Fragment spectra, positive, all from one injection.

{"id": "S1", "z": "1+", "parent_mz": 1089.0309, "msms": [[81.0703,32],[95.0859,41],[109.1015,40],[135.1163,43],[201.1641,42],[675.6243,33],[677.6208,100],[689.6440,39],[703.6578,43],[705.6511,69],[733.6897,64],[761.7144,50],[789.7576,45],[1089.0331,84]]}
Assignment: Fragments with one fitting formula: 109.1015 C8H13+, 95.0859 C7H11+, 81.0703 C6H9+. Elutes at 19.3 min. CE 25.

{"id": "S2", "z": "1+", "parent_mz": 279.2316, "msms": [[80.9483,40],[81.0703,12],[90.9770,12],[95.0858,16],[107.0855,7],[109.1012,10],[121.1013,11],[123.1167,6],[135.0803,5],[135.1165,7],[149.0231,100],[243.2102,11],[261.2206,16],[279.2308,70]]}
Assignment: Neutral losses: H2O to 261.2206, 2 H2O to 243.2102. Composition C18H31O2+; not identified further. Elutes at 19.3 min. CE 25.

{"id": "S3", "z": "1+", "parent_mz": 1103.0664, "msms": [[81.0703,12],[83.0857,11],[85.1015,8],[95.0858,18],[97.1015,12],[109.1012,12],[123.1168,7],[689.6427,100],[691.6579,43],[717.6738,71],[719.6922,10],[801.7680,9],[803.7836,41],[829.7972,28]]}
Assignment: Fragments with one fitting formula: 109.1012 C8H13+, 97.1015 C7H13+, 95.0858 C7H11+, 83.0857 C6H11+, 81.0703 C6H9+. Elutes at 19.3 min. CE 25.

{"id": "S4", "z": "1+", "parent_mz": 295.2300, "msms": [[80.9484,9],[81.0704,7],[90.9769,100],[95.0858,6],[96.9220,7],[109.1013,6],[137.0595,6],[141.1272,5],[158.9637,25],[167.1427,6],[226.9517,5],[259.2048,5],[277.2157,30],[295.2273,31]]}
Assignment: Fragments with one fitting formula: 95.0858 C7H11+, 81.0704 C6H9+. Elutes at 19.2 min. CE 25.

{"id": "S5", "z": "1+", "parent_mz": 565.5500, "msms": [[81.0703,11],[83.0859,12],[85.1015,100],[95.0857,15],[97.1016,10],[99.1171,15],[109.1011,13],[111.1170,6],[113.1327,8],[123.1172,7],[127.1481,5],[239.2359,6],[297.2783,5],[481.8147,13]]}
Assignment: Fragments with one fitting formula: 109.1011 C8H13+, 99.1171 C7H15+, 95.0857 C7H11+, 85.1015 C6H13+, 83.0859 C6H11+. Elutes at 19.2 min. CE 25.

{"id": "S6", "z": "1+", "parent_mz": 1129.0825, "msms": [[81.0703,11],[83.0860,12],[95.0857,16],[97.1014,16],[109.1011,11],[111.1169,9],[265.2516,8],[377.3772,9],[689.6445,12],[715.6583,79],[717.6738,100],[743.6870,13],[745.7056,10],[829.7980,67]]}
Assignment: Fragments with one fitting formula: 109.1011 C8H13+, 97.1014 C7H13+, 95.0857 C7H11+, 83.0860 C6H11+, 81.0703 C6H9+. Elutes at 19.3 min. CE 25.

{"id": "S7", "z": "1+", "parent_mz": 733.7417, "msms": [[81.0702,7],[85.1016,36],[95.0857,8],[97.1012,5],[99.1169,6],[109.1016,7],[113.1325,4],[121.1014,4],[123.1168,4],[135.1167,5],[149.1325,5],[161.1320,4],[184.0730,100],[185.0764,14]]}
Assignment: Fragments with one fitting formula: 109.1016 C8H13+, 99.1169 C7H15+, 95.0857 C7H11+, 85.1016 C6H13+, 81.0702 C6H9+. The spectrum may be mixed. Elutes at 19.3 min. CE 25.

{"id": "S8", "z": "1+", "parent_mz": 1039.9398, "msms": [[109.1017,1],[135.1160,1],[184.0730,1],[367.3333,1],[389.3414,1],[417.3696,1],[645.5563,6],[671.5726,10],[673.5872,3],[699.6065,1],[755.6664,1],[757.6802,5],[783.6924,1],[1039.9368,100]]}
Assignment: Fragments with one fitting formula: 109.1017 C8H13+. Elutes at 19.2 min. CE 25.

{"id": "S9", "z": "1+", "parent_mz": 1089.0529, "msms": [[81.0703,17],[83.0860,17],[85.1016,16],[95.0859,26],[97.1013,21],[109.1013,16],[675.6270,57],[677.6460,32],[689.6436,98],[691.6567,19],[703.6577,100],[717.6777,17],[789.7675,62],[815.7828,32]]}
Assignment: Fragments with one fitting formula: 97.1013 C7H13+, 95.0859 C7H11+, 85.1016 C6H13+, 83.0860 C6H11+, 81.0703 C6H9+. Elutes at 19.2 min. CE 25.

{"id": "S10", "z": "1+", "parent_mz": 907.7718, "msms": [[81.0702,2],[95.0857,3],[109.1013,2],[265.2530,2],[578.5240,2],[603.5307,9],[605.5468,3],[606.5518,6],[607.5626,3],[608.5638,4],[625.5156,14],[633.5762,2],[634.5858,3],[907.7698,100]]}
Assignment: Fragment formulas: 625.5156 C39H70NaO4+, 607.5626 C37H76NaO4+, 605.5468 C37H74NaO4+, 603.5307 C37H72NaO4+, 95.0857 C7H11+, 81.0702 C6H9+. Tentative composition C57H104NaO6+. Elutes at 19.3 min. CE 25.

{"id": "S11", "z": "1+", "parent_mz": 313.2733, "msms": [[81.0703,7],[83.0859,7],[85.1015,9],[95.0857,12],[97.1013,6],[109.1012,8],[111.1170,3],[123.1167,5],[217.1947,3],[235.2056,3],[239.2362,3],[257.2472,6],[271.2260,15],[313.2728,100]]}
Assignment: Probably MG 16:0, C19H38O4, as [M+H-H2O]+. Confidence 0.72. Elutes at 19.3 min. CE 25.

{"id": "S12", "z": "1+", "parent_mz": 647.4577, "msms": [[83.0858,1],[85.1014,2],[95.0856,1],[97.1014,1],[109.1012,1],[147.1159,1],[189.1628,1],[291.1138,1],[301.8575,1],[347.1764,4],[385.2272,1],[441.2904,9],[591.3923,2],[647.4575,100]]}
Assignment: Likely formula C42H63O3P ([M+H]+, ion C42H64O3P+). Elutes at 19.2 min. CE 25.

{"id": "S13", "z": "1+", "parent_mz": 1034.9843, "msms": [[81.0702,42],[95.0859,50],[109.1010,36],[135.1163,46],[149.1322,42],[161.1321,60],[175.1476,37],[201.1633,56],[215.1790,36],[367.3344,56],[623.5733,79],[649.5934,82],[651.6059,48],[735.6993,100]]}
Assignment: Fragments with one fitting formula: 161.1321 C12H17+, 149.1322 C11H17+, 109.1010 C8H13+, 95.0859 C7H11+, 81.0702 C6H9+. Elutes at 19.2 min. CE 25.

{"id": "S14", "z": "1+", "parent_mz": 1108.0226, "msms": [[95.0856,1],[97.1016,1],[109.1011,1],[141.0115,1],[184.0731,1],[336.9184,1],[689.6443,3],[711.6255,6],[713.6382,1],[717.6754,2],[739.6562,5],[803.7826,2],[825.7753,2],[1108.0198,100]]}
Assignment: Fragments with one fitting formula: 109.1011 C8H13+, 97.1016 C7H13+, 95.0856 C7H11+. Elutes at 19.3 min. CE 25.

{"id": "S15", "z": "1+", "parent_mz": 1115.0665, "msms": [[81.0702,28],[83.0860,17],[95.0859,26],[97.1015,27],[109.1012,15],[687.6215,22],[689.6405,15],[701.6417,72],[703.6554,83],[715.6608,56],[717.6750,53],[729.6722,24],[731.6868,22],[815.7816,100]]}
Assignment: Fragments with one fitting formula: 109.1012 C8H13+, 97.1015 C7H13+, 95.0859 C7H11+, 83.0860 C6H11+, 81.0702 C6H9+. Elutes at 19.2 min. CE 25.

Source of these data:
Organism or sample type: Homo sapiens
Mass spectrometer: ABI Sciex 6600 TripleTOF
Strain: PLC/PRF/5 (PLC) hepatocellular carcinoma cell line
Material: Cultured cells
Genotype: circLARP2 knockout
Run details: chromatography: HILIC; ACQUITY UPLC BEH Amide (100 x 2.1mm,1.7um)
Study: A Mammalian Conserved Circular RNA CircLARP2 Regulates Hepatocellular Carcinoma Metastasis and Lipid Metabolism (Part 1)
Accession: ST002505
